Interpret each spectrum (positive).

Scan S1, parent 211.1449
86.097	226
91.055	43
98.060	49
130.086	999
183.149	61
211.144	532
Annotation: C11H19N2O2+; most likely C11H18N2O2 as [M+H]+. No structure assigned. Class: Carboxylic acids and derivatives. Confidence 0.83. Retention time: 2.4 min.

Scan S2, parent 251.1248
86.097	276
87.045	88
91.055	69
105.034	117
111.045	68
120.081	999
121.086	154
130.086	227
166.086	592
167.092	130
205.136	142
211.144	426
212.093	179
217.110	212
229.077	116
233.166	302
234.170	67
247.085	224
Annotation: By mass alone: 130.086 C6H12NO2+, 86.097 C5H12N+. Often a marker: 86.097 (leucine or isoleucine immonium); isomers are possible. No formula scored well. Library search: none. Retention time: 2.4 min.

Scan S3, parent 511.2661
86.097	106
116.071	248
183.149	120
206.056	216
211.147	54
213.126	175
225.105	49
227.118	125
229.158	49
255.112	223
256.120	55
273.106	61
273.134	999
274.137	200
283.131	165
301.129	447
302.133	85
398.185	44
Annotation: By mass alone: 116.071 C5H10NO2+, 86.097 C5H12N+. No formula scored well. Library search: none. Retention time: 2.4 min.

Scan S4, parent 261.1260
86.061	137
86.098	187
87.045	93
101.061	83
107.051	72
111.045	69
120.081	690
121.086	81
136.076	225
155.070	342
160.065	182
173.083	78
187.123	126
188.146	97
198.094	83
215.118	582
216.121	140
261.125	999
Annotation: By mass alone: 155.070 C8H11O3+, 86.061 C4H8NO+. No formula scored well. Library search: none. Retention time: 2.4 min.

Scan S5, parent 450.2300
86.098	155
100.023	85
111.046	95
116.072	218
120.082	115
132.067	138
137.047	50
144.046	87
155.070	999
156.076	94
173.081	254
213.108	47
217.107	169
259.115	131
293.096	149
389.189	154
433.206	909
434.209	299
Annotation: By mass alone: 173.081 C8H13O4+, 155.070 C8H11O3+. No formula scored well. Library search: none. Retention time: 2.5 min.

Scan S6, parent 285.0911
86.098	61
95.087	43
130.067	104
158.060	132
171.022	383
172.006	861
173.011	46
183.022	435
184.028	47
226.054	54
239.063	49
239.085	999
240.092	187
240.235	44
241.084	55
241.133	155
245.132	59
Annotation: C12H17N2O4S+; most likely C12H16N2O4S as [M+H]+. No structure assigned. Class: Carboxylic acids and derivatives. Confidence 0.89. Retention time: 2.5 min.

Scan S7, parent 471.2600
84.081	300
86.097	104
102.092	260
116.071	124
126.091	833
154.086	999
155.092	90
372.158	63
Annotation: By mass alone: 154.086 C8H12NO2+, 126.091 C7H12NO+, 116.071 C5H10NO2+, 102.092 C5H12NO+, 84.081 C5H10N+. Often a marker: 84.081 (lysine or pipecolate immonium); isomers are possible. Ranked ion formulas (unconfirmed): C25H35N4O5+ (65% of fragment height). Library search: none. Retention time: 2.5 min.

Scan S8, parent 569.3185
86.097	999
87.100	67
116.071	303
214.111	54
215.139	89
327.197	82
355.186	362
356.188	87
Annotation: By mass alone: 116.071 C5H10NO2+, 86.097 C5H12N+. Often a marker: 86.097 (leucine or isoleucine immonium); isomers are possible. No formula scored well. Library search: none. Retention time: 2.5 min.

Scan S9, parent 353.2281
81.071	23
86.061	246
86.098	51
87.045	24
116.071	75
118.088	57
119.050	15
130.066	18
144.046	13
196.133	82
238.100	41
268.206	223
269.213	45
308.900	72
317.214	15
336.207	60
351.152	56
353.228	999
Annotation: By mass alone: 116.071 C5H10NO2+, 86.061 C4H8NO+. No formula scored well. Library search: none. Retention time: 2.5 min.

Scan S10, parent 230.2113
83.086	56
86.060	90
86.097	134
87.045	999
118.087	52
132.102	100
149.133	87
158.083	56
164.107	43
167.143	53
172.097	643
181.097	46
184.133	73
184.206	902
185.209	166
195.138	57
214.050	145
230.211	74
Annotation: Neutral losses: CH2O2 to 184.206. C13H28NO2+; most likely C13H27NO2 as [M+H]+. No structure assigned. Class: Carboxylic acids and derivatives. Confidence 0.88. Retention time: 2.6 min.

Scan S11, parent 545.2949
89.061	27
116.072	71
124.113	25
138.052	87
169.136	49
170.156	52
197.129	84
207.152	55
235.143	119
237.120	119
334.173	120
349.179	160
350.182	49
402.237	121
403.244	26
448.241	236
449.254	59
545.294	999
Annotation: C26H42N4NaO7+; most likely C26H42N4O7 as [M+Na]+. No structure assigned. Confidence 0.88. Retention time: 2.6 min.

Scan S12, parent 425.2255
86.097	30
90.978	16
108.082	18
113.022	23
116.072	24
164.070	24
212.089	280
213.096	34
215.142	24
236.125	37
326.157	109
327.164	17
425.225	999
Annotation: Best ion formula, uncertain: C19H34N2NaO7+. Confidence 0.51. Retention time: 2.6 min.

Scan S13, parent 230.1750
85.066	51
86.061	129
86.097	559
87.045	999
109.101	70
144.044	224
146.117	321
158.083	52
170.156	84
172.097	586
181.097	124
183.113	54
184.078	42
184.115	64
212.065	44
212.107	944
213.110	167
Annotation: C12H24NO3+; most likely C12H23NO3 as [M+H]+. No structure assigned. Confidence 0.80. Retention time: 2.7 min.

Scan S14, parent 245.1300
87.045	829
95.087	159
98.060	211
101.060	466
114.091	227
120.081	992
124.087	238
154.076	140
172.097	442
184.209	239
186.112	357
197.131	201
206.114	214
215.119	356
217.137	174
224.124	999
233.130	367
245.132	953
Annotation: Neutral losses: CH2O to 215.119. By mass alone: 120.081 C8H10N+, 114.091 C6H12NO+, 101.060 C5H9O2+, 98.060 C5H8NO+, 87.045 C4H7O2+. Often a marker: 120.081 (phenylalanine immonium); isomers are possible. No formula scored well. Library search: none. Retention time: 2.7 min.

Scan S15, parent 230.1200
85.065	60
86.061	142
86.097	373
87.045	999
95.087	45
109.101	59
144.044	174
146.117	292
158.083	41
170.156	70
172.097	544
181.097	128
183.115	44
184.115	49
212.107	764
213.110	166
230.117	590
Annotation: By mass alone: 146.117 C7H16NO2+, 87.045 C4H7O2+, 86.097 C5H12N+, 86.061 C4H8NO+, 85.065 C5H9O+. Often a marker: 86.097 (leucine or isoleucine immonium); isomers are possible. No formula scored well. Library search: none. Retention time: 2.7 min.

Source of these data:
Organism: Rothia sp.
Acquired on: Q-Exactive
Study design: Non-targeted LC-MS/MS profiling of methanol extracts from two Rothia isolates, with an agar blank, to look at their metabolites including valinomycin. The design compares two isolates.
Preparation in this study: Methanol extracts of Rothia isolates analysed by non-targeted LC-MS/MS on a Q-Exactive.
Strain: isolate 32
Extract: methanol
Project: Rothia Isolates
